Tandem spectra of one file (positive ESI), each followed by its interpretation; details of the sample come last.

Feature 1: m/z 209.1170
strong (>30%): 166.0996 167.1068 [C10H15O2+ (loss of C2H2O)]
medium (5-30%): 165.0920 [C10H13O2+ (loss of C2H4O)] 209.1208
weak (<5%): 176.0889 165.0792 191.1102 173.0934 163.1134 176.0764 123.0839 191.0997 149.0982 135.0816 151.0753 173.1046 191.1193 168.1111 145.0988 145.1064 152.0833 158.0706 135.1184 151.0674 173.0834 151.0851 135.0731 152.0713 163.1053 158.0798 121.1030
Assignment: Likely formula C12H16O3 ([M+H]+, ion C12H17O3+). It comes off at 3.9 min.
Candidates for C12H16O3 [M+H]+, with the chance of each: 0.20 Isopenicilliode C, CC(=O)C(C)c1oc(C)c(C)c(=O)c1C; 0.80 other

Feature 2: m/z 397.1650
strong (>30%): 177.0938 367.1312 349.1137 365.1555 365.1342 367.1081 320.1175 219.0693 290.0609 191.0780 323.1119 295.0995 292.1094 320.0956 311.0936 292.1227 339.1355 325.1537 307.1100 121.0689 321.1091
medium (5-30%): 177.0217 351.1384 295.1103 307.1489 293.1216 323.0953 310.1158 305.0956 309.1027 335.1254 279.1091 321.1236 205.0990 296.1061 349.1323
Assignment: Best ion formula, uncertain: C23H25O6+. A better scan would help confirm this. Much of the strong signal is not assigned to this ion. It comes off at 3.9 min.

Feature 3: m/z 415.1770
strong (>30%): 397.1671 [C23H25O6+ (loss of H2O)]
medium (5-30%): 415.1778 [C23H27O7+ (precursor)] 398.1706
weak (<5%): 369.1718 [C22H25O5+ (loss of CH2O2)] 399.1740 382.1450 397.3536 219.0651
Assignment: Best ion formula, uncertain: C23H27O7+. Another ion of the same compound would help confirm this. It comes off at 3.9 min.

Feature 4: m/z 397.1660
strong (>30%): 177.0897 [C11H13O2+] 367.1124 365.1297 321.1094 [C20H17O4+ (loss of C3H8O2)] 219.0630 [C12H11O4+] 292.1104 191.0707 [C11H11O3+] 365.1508 320.1119 349.1092 [C21H17O5+ (loss of C2H8O)] 323.0925 [C19H15O5+ (loss of C4H10O)] 339.1256 [C20H19O5+ (loss of C3H6O)] 320.0924 367.1315
medium (5-30%): 349.0914 335.1307 [C21H19O4+ (loss of C2H6O2)] 173.0585 [C11H9O2+] 279.0976 123.0791 [C8H11O+] 121.0659 [C8H9O+] 346.1047 351.1299 295.0953 [C18H15O4+] 295.0834 346.1207 334.0852 175.0704 311.0997 351.1121 280.0751 323.0741 325.0915 347.1160 336.1269 145.0634 [C10H9O+] 311.0837
Assignment: Best ion formula, uncertain: C23H25O6+. A better scan would help confirm this. It comes off at 3.9 min.

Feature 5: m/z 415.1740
strong (>30%): 397.1640 [C23H25O6+ (loss of H2O)]
medium (5-30%): 415.1747 [C23H27O7+ (precursor)] 398.1675
weak (<5%): 369.1680 [C22H25O5+ (loss of CH2O2)] 399.1707 382.1427 219.0642 397.3484 353.1377
Assignment: Best ion formula, uncertain: C23H27O7+. Another ion of the same compound would help confirm this. It comes off at 4.0 min.

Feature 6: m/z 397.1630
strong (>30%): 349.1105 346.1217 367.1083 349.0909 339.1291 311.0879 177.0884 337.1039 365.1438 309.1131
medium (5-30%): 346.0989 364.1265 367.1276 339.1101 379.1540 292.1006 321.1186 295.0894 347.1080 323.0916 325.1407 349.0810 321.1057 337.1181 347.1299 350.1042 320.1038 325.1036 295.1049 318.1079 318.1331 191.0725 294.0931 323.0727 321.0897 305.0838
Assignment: Best ion formula, uncertain: C23H25O6+. A better scan would help confirm this. Much of the strong signal is not assigned to this ion. It comes off at 4.0 min.

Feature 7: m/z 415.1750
strong (>30%): 397.1603 [C23H25O6+ (loss of H2O)]
medium (5-30%): 415.1710 [C23H27O7+ (precursor)] 398.1633
weak (<5%): 369.1682 [C22H25O5+ (loss of CH2O2)] 399.1812 399.1475 399.1617 382.1356 353.1329 219.0681
Assignment: Best ion formula, uncertain: C23H27O7+. Another ion of the same compound would help confirm this. It comes off at 4.0 min.

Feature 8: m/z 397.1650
strong (>30%): 397.1620 [C23H25O6+ (precursor)] 325.1416 [C20H21O4+ (loss of C3H4O2)] 379.1526 [C23H23O5+ (loss of H2O)]
medium (5-30%): 323.0892 [C19H15O5+ (loss of C4H10O)] 346.1137 380.1496 354.1447 346.1299 310.1158 339.1190 [C20H19O5+ (loss of C3H6O)] 219.0591
weak (<5%): 349.0945 361.1266 326.1533 326.1338 361.1495 380.1690 353.1378 [C21H21O5+ (loss of C2H4O)] 349.1140 351.1614 [C22H23O4+ (loss of CH2O2)] 297.1133 [C18H17O4+] 311.0906 [C18H15O5+ (loss of C5H10O)] 382.1422 364.1408 367.1226 364.1287 364.1122 337.1138 347.1119 337.0924 365.1293 347.1313 346.0952 351.1323 324.0802 335.1170
Assignment: Best ion formula, uncertain: C23H25O6+. It comes off at 4.0 min.

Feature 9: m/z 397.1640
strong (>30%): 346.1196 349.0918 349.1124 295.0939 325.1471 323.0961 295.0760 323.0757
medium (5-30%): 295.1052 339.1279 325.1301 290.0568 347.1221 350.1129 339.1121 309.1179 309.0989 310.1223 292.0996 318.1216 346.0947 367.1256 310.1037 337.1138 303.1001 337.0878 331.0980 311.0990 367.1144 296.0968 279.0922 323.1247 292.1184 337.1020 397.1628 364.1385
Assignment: Best ion formula, uncertain: C23H25O6+. A better scan would help confirm this. Much of the strong signal is not assigned to this ion. It comes off at 4.0 min.

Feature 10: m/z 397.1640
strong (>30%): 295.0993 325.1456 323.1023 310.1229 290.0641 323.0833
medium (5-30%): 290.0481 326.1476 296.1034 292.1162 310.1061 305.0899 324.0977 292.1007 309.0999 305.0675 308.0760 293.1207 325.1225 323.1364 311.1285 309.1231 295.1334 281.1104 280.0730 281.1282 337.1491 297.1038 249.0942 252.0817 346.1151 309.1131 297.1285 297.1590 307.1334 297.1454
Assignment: Best ion formula, uncertain: C23H25O6+. A better scan would help confirm this. Much of the strong signal is not assigned to this ion. It comes off at 4.0 min.

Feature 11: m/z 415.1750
strong (>30%): 397.1677 [C23H25O6+ (loss of H2O)]
medium (5-30%): 415.1780 [C23H27O7+ (precursor)] 398.1768 398.1551
weak (<5%): 369.1760 399.1811 382.1451 251.0979 369.1538 251.0830 399.1563 233.0831 409.2221 409.2028 325.1339
Assignment: Best ion formula, uncertain: C23H27O7+. Another ion of the same compound would help confirm this. It comes off at 4.0 min.

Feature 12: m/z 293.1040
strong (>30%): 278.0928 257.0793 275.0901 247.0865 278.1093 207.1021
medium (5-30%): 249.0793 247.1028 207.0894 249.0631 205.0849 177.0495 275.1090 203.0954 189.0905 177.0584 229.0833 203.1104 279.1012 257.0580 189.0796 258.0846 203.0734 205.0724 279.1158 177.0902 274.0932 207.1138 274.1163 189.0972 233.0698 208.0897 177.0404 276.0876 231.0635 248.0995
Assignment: Composition C15H17O6+; not identified further. A better scan would help confirm this. Much of the strong signal is not assigned to this ion. It comes off at 4.2 min.

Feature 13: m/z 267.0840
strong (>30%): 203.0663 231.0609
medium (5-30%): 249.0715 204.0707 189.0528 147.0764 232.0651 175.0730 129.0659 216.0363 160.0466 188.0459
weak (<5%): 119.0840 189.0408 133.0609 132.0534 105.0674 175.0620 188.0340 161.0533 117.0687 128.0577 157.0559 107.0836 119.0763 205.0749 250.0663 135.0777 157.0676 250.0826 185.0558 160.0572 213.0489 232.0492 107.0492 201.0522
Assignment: Composition C13H15O6+; not identified further. Much of the strong signal is not assigned to this ion. It comes off at 4.2 min.

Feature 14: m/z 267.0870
strong (>30%): 249.0751 [C13H13O5+ (loss of H2O)]
medium (5-30%): 267.0856 [C13H15O6+ (precursor)] 250.0787
weak (<5%): 251.0840
Assignment: Likely formula C13H14O6 ([M+H]+, ion C13H15O6+). It comes off at 4.2 min.

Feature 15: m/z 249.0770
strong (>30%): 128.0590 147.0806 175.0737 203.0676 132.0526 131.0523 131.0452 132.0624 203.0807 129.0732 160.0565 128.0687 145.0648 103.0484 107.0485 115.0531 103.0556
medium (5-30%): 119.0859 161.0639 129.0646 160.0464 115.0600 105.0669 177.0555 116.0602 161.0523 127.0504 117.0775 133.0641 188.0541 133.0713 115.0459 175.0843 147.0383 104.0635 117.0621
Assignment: Best ion formula, uncertain: C13H13O5+. Much of the strong signal is not assigned to this ion. It comes off at 4.2 min.

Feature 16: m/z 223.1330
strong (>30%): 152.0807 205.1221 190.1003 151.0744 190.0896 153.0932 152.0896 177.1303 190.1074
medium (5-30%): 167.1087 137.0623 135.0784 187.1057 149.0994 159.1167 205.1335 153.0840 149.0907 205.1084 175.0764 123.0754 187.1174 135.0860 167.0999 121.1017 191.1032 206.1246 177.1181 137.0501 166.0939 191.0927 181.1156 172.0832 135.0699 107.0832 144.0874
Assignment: Composition C13H19O3+; not identified further. Much of the strong signal is not assigned to this ion. It comes off at 4.4 min.

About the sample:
Source given for the study: Fungi
MS platform: Xevo G2-S QTof
This injection: medium: solid medium; method: Xevo G2-S QTof, reverse phase C18, ESI positive; extract: ethyl acetate (100%), C18 solid phase extraction; material: fungal culture extract
Data set: Fungi from Brazilian Amazon
